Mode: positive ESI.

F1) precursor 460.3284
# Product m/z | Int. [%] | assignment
424.3055 | 100 | C24H42NO5+
442.3158 | 57 | C24H44NO6+
425.3091 | 43 | 
120.0811 | 42 | C8H10N+
406.2954 | 38 | C24H40NO4+
394.2944 | 32 | C23H40NO4+
166.0863 | 28 | C9H12NO2+
443.3200 | 25 | 
304.2633 | 21 | 
81.0705 | 19 | C6H9+
262.2533 | 18 | C18H32N+
274.2581 | 16 | 
95.0870 | 16 | 
280.2628 | 16 | C18H34NO+
460.3286 | 14 | precursor
109.1015 | 13 | C8H13+
93.0714 | 12 | 
94.0665 | 12 | 
133.0665 | 12 | 
395.3056 | 11 | C23H41NO4+•
407.3058 | 11 | C24H41NO4+•
97.0299 | 10 | 
123.1185 | 9 | 
121.1027 | 9 | 
162.0782 | 9 | 
79.0557 | 9 | 
305.2710 | 9 | 
119.0872 | 9 | 
444.3349 | 8 | 
107.0871 | 8 | 
97.1024 | 7 | C7H13+
83.0868 | 7 | 
91.0553 | 6 | C7H7+
133.1023 | 6 | C10H13+
376.2892 | 6 | 
226.1087 | 5 | C11H16NO4+
Assignment: Best ion formula, uncertain: C24H46NO7+. A better scan would help confirm this. tR 4.6 min.

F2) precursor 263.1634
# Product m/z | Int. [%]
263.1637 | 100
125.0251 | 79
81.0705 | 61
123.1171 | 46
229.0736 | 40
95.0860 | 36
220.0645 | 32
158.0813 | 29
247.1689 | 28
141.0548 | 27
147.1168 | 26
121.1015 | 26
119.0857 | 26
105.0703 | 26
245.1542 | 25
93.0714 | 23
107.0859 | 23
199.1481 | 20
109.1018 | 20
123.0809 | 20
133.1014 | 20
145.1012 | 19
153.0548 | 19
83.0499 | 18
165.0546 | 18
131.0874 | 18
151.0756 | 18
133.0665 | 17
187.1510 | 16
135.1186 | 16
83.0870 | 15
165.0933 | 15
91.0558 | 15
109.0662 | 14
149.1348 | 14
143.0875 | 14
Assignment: Best ion formula, uncertain: C16H23O3+. tR 4.8 min.

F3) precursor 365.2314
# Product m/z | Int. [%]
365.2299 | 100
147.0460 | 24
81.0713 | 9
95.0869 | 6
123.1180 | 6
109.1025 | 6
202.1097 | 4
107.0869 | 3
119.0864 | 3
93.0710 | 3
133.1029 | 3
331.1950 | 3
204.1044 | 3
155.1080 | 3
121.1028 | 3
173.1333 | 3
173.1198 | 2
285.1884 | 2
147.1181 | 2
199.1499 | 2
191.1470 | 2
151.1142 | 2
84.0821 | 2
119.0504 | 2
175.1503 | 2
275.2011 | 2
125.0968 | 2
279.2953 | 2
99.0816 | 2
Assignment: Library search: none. No formula scored well. Low-mass fragments fit 173.1333 C13H17+, 125.0968 C8H13O+, 119.0864 C9H11+, 93.0710 C7H9+. tR 4.7 min.

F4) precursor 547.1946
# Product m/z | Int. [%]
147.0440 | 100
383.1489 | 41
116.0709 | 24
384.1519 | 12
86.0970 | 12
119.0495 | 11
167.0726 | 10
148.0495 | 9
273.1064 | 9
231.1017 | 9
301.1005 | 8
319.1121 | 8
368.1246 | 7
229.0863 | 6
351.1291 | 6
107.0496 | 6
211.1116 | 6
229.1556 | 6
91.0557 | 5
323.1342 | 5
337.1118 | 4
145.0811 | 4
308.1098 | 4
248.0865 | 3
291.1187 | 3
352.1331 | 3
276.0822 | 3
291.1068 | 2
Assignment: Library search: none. No formula scored well. Low-mass fragments fit 116.0709 C5H10NO2+, 107.0496 C7H7O+, 86.0970 C5H12N+. tR 4.7 min.

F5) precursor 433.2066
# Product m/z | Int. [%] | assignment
155.0703 | 100 | C8H11O3+
433.2065 | 34 | precursor
173.0809 | 24 | C8H13O4+
361.3095 | 19 | 
111.0444 | 18 | C6H7O2+
81.0705 | 17 | C6H9+
95.0860 | 15 | C7H11+
217.1105 | 15 | 
379.3196 | 13 | 
109.1016 | 12 | C8H13+
156.0760 | 11 | 
121.1015 | 11 | C9H13+
123.1171 | 9 | C9H15+
93.0704 | 8 | C7H9+
107.0860 | 8 | C8H11+
83.0505 | 7 | 
83.0868 | 7 | 
135.1185 | 6 | 
119.0871 | 6 | 
380.3318 | 6 | 
133.0664 | 6 | 
127.0773 | 6 | 
79.0556 | 5 | 
389.1884 | 5 | 
273.1102 | 5 | 
126.0235 | 5 | 
133.1027 | 5 | 
362.3200 | 5 | 
251.0066 | 5 | 
343.3041 | 5 | 
149.1345 | 4 | 
131.0871 | 4 | 
145.1030 | 4 | 
129.0563 | 4 | 
202.1102 | 4 | 
97.0660 | 4 | 
Assignment: Tentatively 1,4,7,14,17,20-hexaoxacyclohexacosane-8,13,21,26-tetrone, O=C1CCCCC(=O)OCCOCCOC(=O)CCCCC(=O)OCCOCCO1 or a related isomer (C20H32O10, [M+H]+). Likely class: Carboxylic acids and derivatives. tR 4.8 min.
Chance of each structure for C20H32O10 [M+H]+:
- 1,4,7,14,17,20-hexaoxacyclohexacosane-8,13,21,26-tetrone, O=C1CCCCC(=O)OCCOCCOC(=O)CCCCC(=O)OCCOCCO1: 0.37
- other: 0.63

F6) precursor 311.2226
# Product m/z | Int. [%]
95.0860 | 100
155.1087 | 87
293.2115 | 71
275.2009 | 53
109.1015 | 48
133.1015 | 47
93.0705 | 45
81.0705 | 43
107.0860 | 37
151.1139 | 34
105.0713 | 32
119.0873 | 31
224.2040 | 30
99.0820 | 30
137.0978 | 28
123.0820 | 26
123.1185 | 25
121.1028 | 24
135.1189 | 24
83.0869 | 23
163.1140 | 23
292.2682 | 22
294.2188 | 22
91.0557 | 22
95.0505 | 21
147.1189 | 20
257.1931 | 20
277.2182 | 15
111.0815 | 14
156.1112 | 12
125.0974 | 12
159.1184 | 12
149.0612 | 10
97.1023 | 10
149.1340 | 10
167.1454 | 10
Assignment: Composition C18H31O4+; not identified further. A better scan would help confirm this. tR 4.7 min.

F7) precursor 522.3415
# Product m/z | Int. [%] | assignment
236.1491 | 100 | C10H22NO5+
504.3323 | 58 | C29H46NO6+
522.3449 | 24 | precursor
505.3364 | 23 | 
237.1525 | 13 | 
135.0824 | 8 | 
236.1277 | 7 | C13H18NO3+
81.0712 | 7 | 
486.3295 | 7 | 
105.0711 | 7 | C8H9+
119.0867 | 4 | C9H11+
144.1037 | 4 | 
93.0714 | 4 | 
123.1179 | 4 | 
147.1183 | 4 | 
177.0560 | 4 | 
147.0455 | 3 | 
133.1021 | 3 | 
506.3466 | 3 | 
159.0823 | 3 | 
107.0869 | 3 | 
177.1297 | 3 | 
95.0866 | 3 | 
487.3322 | 3 | 
91.0555 | 3 | 
331.2019 | 2 | 
162.1143 | 2 | 
87.0452 | 2 | 
145.1027 | 2 | 
109.1029 | 2 | 
354.1983 | 2 | 
159.1188 | 2 | 
143.0868 | 2 | 
86.0980 | 2 | 
187.1493 | 2 | 
171.1185 | 2 | 
Assignment: Best ion formula, uncertain: C29H48NO7+. This ion alone may not settle the call. tR 4.6 min.

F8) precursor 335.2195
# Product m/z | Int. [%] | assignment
335.2190 | 100 | precursor
136.0524 | 72 | C8H8O2+•
124.1122 | 20 | 
123.1170 | 14 | C9H15+
81.0705 | 7 | C6H9+
242.1429 | 6 | 
213.1310 | 4 | 
95.0870 | 4 | 
93.0715 | 3 | 
137.0583 | 3 | 
121.1027 | 3 | 
162.0705 | 2 | 
79.0554 | 2 | 
Assignment: Likely formula C18H32O4 ([M+Na]+, ion C18H32NaO4+). A better scan would help confirm this. tR 4.7 min.

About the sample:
Organism or sample type: Zea mays
Instrument: Q-Exactive
This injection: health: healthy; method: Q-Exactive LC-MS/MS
Study: 3D-Maize I
Tags: Maize, Metabolomics, LC-MS/MS
